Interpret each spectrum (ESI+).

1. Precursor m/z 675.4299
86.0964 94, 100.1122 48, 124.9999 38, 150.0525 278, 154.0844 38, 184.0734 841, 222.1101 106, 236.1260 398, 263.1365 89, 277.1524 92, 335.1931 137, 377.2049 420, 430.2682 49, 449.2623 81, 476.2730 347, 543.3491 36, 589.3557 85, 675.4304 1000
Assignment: Candidate ion formulas, none certain: C34H60N4NaO8+ (97% of fragment height). Fragments with one fitting formula: 100.1122 C6H14N+, 86.0964 C5H12N+. Elutes at 7.7 min.

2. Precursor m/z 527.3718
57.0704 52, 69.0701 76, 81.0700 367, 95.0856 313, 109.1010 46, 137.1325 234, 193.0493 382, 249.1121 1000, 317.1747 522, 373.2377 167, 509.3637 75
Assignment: Candidate ion formulas, none certain: C33H51O5+ (91% of fragment height). Assuming C33H51O5+: peaks explained: 509.3637 C33H49O4+, 373.2377 C23H33O4+, 317.1747 C19H25O4+, 249.1121 C14H17O4+, 193.0493 C10H9O4+, 137.1325 C10H17+, 109.1010 C8H13+, 95.0856 C7H11+, 81.0700 C6H9+, 69.0701 C5H9+, 57.0704 C4H9+. Elutes at 7.8 min.

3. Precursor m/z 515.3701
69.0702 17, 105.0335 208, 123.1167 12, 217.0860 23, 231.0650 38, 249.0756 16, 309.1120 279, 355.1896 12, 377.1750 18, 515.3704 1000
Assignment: Ion formula probably C30H52NaO5+. This ion alone may not settle the call. Elutes at 7.8 min.

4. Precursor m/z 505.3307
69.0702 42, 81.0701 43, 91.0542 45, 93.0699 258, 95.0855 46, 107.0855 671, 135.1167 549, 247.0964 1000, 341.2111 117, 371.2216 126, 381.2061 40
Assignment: Candidate ion formulas, none certain: C33H45O4+ (100% of fragment height). Assuming C33H45O4+: fragments: 381.2061 C24H29O4+, 371.2216 C23H31O4+, 341.2111 C22H29O3+, 247.0964 C14H15O4+, 107.0855 C8H11+, 95.0855 C7H11+, 93.0699 C7H9+, 91.0542 C7H7+, 81.0701 C6H9+, 69.0702 C5H9+. Elutes at 7.9 min.

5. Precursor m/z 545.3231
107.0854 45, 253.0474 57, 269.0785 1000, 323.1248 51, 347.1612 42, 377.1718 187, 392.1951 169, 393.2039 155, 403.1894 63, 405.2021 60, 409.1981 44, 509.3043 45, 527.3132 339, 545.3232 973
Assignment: Mass differences fit H2O to 527.3132. Elutes at 7.9 min.

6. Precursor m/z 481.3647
69.0703 49 "C5H9+", 81.0701 60 "C6H9+", 95.0855 92 "C7H11+", 107.0858 55 "C8H11+", 109.1012 76 "C8H13+", 119.0854 44 "C9H11+", 121.1011 63, 123.1167 45 "C9H15+", 133.1010 38, 135.1165 77, 147.1169 41, 159.1167 38, 189.1632 40 "C14H21+", 321.2032 49, 355.2248 199 "C21H32NaO3+", 397.3071 53 "C25H42NaO2+", 421.3470 49 "C30H45O+", 481.3644 1000 "C30H50NaO3+ precursor"
Assignment: Ion formula probably C30H50NaO3+. This ion alone may not settle the call. (p = 0.73). Elutes at 7.9 min.

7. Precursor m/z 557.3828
81.0701 554 "C6H9+", 95.0855 392 "C7H11+", 107.0855 339 "C8H11+", 119.0854 312 "C9H11+", 131.0855 300 "C10H11+", 143.0855 419 "C11H11+", 145.1009 383, 157.1013 1000 "C12H13+", 159.1166 298, 161.0961 292 "C11H13O+", 167.0854 292 "C13H11+", 171.0802 368 "C12H11O+", 173.0959 443 "C12H13O+", 175.1117 424 "C12H15O+", 181.1012 348 "C14H13+", 185.0962 660 "C13H13O+", 195.1167 594 "C15H15+", 311.1636 320 "C20H23O3+"
Assignment: Ion formula probably C34H53O6+. (p = 0.85). Elutes at 7.9 min.
Ranked candidates: CCCCCCCCCCCCCC(=O)OCC1=CC2C(=O)C3(C=C(C)C(=O)C3(O)C1O)C(C)CC1C2C1(C)C as [M+H]+ (in silico) 6% | CCCCCCCCCCCCCC(=O)OC12CC(C)C34OC35C=C(C)C(=O)C5(O)CC(CO)=CC4C1C2(C)C as [M+H]+ 6% | C=C(C)C12CC(C)C34OC(CCCCCCCCCCCCC)(OC1C3C=C(CO)CC1(O)C(=O)C(C)=CC14)O2 as [M+H]+ 5% | C=C1C(=O)C23C(OC(=O)CCCCCCCCCCCCC)C1CCC2C12COC3(O)C(O)C1C(C)(C)CCC2O as [M+H-H2O]+ 5% | none of these 78%

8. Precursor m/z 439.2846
69.0702 122 "C5H9+", 95.0855 45 "C7H11+", 123.1168 45 "C9H15+", 247.0965 1000 "C14H15O4+", 371.2217 113 "C23H31O4+", 383.2215 96 "C24H31O4+", 421.3466 45, 439.2848 75 "C28H39O4+ precursor"
Assignment: C28H39O4+; most likely C28H38O4 as [M+H]+. No structure assigned. (p = 0.72). Elutes at 7.9 min.

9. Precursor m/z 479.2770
253.0471 46 "C13H10NaO4+", 256.0705 51, 268.0706 90, 269.0783 199 "C14H14NaO4+", 349.1410 81 "C20H22NaO4+", 377.1722 426 "C22H26NaO4+", 392.1956 413 "C23H29NaO4+•", 395.1828 338 "C22H28NaO5+", 410.2062 1000 "C23H31NaO5+•", 411.2150 41 "C23H32NaO5+", 461.2658 50 "C28H38NaO4+", 479.2770 281 "C28H40NaO5+ precursor"
Assignment: Ion formula probably C28H40NaO5+. This ion alone may not settle the call. (p = 0.58). Elutes at 7.9 min.

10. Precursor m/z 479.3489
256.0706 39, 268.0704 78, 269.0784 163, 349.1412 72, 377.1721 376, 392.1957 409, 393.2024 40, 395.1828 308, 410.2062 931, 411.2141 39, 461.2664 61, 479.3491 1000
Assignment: Ion formula probably C30H48NaO3+. This scan alone may not settle the call. Some main peaks are unassigned, so the spectrum may be mixed. Elutes at 7.9 min.

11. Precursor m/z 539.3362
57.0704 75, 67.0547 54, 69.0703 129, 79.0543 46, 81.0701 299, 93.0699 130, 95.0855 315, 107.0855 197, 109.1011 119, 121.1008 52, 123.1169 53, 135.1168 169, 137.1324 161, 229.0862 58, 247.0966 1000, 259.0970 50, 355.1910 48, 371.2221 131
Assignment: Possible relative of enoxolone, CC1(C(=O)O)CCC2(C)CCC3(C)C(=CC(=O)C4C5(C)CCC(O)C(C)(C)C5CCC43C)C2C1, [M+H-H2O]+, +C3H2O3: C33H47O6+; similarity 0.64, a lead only. Candidate ion formulas, none certain: C33H47O6+ (100% of fragment height). Assuming C33H47O6+: fragments: 371.2221 C23H31O4+, 355.1910 C22H27O4+, 259.0970 C15H15O4+, 247.0966 C14H15O4+, 229.0862 C14H13O3+, 137.1324 C10H17+, 123.1169 C9H15+, 109.1011 C8H13+, 107.0855 C8H11+, 95.0855 C7H11+, 93.0699 C7H9+, 81.0701 C6H9+, 79.0543 C6H7+, 69.0703 C5H9+, 67.0547 C5H7+, 57.0704 C4H9+. Elutes at 7.9 min.

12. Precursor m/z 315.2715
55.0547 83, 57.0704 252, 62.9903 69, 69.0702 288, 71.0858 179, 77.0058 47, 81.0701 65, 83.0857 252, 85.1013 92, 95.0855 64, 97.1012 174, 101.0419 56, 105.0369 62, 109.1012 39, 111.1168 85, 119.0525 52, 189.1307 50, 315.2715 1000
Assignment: Fragments with one fitting formula: 111.1168 C8H15+, 109.1012 C8H13+, 97.1012 C7H13+, 95.0855 C7H11+, 85.1013 C6H13+, 83.0857 C6H11+, 81.0701 C6H9+, 71.0858 C5H11+, 69.0702 C5H9+. Elutes at 7.9 min.

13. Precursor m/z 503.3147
105.0335 191 "C7H5O+", 177.0180 78 "C9H5O4+", 195.0287 502, 219.1015 100 "C13H15O3+", 255.0651 1000 "C15H11O4+", 311.1276 391 "C19H19O4+", 379.1902 297 "C24H27O4+"
Assignment: Ion formula probably C33H43O4+. (p = 0.83). Elutes at 7.9 min.

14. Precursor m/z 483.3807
69.0703 13 "C5H9+", 81.0701 20 "C6H9+", 95.0855 23 "C7H11+", 107.0856 22 "C8H11+", 109.1010 22 "C8H13+", 121.1012 14, 189.1639 14 "C14H21+", 191.1794 12 "C14H23+", 321.3160 56 "C22H41O+", 357.2401 109 "C21H34NaO3+", 423.3253 11, 453.3702 271 "C29H50NaO2+", 483.3809 1000 "C30H52NaO3+ precursor"
Assignment: Ion formula probably C30H52NaO3+. This scan alone may not settle the call. (p = 0.70). Elutes at 8.0 min.

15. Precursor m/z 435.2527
177.0181 251 "C9H5O4+", 195.0287 371, 255.0651 1000 "C15H11O4+", 311.1276 525 "C19H19O4+", 379.1902 190 "C24H27O4+"
Assignment: C28H35O4+; most likely C28H34O4 as [M+H]+. No structure assigned. Class: Benzene and substituted derivatives. (p = 0.72). Elutes at 8.0 min.

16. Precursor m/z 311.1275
177.0182 507 "C9H5O4+", 195.0287 964, 233.0808 59 "C13H13O4+", 255.0652 1000 "C15H11O4+", 311.1277 258 "C19H19O4+ precursor"
Assignment: Ion formula probably C19H19O4+. Possibly formed in the source. (p = 0.87). Elutes at 8.0 min.

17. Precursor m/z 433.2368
105.0334 48 "C7H5O+", 231.0651 340 "C13H11O4+", 249.0757 173, 309.1120 1000 "C19H17O4+", 433.2360 48 "C28H33O4+ precursor"
Assignment: C28H33O4+; most likely C28H32O4 as [M+H]+. No structure assigned. Class: Benzene and substituted derivatives. (p = 0.89). Elutes at 8.0 min.
Ranked candidates for C28H32O4 [M+H]+: C=C(C)C(CC=C(C)C)Cc1c(O)c2c(c(C(=O)c3ccccc3)c1O)OC(C)(C)C=C2 (in silico) 4% | CC(C)=CCCC(C)=CCc1c(O)c2c(c(C(=O)c3ccccc3)c1O)OC(C)(C)C=C2 (in silico) 4% | CC(C)=CCCC(C)=CCc1c(O)c(C(=O)c2ccccc2)c(O)c2c1OC(C)(C)C=C2 (in silico) 3% | none of these 89%

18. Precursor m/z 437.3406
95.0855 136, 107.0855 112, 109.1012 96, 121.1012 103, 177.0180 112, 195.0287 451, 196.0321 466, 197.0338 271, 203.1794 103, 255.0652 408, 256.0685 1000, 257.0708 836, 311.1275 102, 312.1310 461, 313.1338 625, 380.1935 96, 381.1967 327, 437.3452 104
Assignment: Fragments with one fitting formula: 109.1012 C8H13+, 107.0855 C8H11+, 95.0855 C7H11+. Elutes at 8.0 min.

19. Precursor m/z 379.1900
105.0335 130 "C7H5O+", 177.0181 417 "C9H5O4+", 195.0287 703, 255.0651 1000 "C15H11O4+", 379.1903 137 "C24H27O4+ precursor"
Assignment: Ion formula probably C24H27O4+. (p = 0.51). Elutes at 8.0 min.

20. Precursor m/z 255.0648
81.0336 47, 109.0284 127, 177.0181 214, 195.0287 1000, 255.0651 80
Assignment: Mass differences fit C6H6 to 177.0181. Fragments with one fitting formula: 109.0284 C6H5O2+. Elutes at 8.0 min.

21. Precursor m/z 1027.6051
277.0471 114 "C15H10NaO4+", 289.0471 119 "C16H10NaO4+", 317.0785 70 "C18H14NaO4+", 332.1017 227 "C19H17NaO4+•", 333.1097 1000 "C19H18NaO4+", 387.1563 46 "C23H24NaO4+", 401.1723 150 "C24H26NaO4+", 413.1719 127 "C25H26NaO4+", 456.2267 352 "C28H33NaO4+•", 457.2347 146 "C28H34NaO4+", 525.2970 450
Assignment: C66H84NaO8+; most likely C33H42O4 as [2M+Na]+. No structure assigned. This ion alone may not settle the call. (p = 0.75). Elutes at 8.0 min.

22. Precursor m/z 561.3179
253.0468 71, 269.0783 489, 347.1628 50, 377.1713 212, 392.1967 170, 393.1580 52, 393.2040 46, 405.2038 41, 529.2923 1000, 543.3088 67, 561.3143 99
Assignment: Candidate ion formulas, none certain: C28H50O9P+ (90% of fragment height); C33H46NaO6+ (93% of fragment height). Top candidate: [M+H]+ of C28H49O9P. Assuming C28H50O9P+: fragments: 543.3088 C28H48O8P+, 529.2923 C27H46O8P+, 405.2038 C19H34O7P+, 393.2040 C18H34O7P+, 377.1713 C17H30O7P+, 347.1628 C16H28O6P+, 269.0783 C9H18O7P+, 253.0468 C8H14O7P+. Mass differences fit CH4O to 529.2923. Elutes at 8.0 min.

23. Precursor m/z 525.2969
277.0474 155 "C15H10NaO4+", 289.0473 166 "C16H10NaO4+", 317.0783 74 "C18H14NaO4+", 331.0935 41 "C19H16NaO4+", 332.1016 226 "C19H17NaO4+•", 333.1096 1000 "C19H18NaO4+", 387.1589 56, 401.1725 139 "C24H26NaO4+", 413.1725 133 "C25H26NaO4+", 456.2268 248 "C28H33NaO4+•", 457.2350 117 "C28H34NaO4+", 525.2969 96 "C33H42NaO4+ precursor"
Assignment: C33H42NaO4+; most likely C33H42O4 as [M+Na]+. No structure assigned. (p = 0.86). Elutes at 8.0 min.

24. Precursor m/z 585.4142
57.0703 839 "C4H9+", 71.0858 644 "C5H11+", 81.0700 822 "C6H9+", 95.0855 915 "C7H11+", 109.1011 434 "C8H13+", 157.1011 514 "C12H13+", 171.0803 427 "C12H11O+", 173.0960 497 "C12H13O+", 175.1116 1000 "C12H15O+", 185.0961 542 "C13H13O+", 195.1167 491 "C15H15+", 203.1065 517 "C13H15O2+", 213.1271 457 "C15H17O+", 223.1119 480 "C16H15O+", 265.1586 515 "C19H21O+", 283.1691 604 "C19H23O2+", 311.1639 914 "C20H23O3+", 329.1743 701 "C20H25O4+"
Assignment: Ion formula probably C36H57O6+. This ion alone may not settle the call. (p = 0.87). Elutes at 8.0 min.

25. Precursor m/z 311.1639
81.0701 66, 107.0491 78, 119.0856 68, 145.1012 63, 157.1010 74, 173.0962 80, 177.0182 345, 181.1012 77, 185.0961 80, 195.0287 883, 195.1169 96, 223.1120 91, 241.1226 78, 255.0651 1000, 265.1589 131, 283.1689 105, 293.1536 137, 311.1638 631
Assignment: Composition C20H23O3+; not identified further. Possibly formed in the source. Some main peaks are unassigned, so the spectrum may be mixed. Elutes at 8.0 min.

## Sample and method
Source given for the study: environmental samples
Acquired on: Q Exactive
Preparation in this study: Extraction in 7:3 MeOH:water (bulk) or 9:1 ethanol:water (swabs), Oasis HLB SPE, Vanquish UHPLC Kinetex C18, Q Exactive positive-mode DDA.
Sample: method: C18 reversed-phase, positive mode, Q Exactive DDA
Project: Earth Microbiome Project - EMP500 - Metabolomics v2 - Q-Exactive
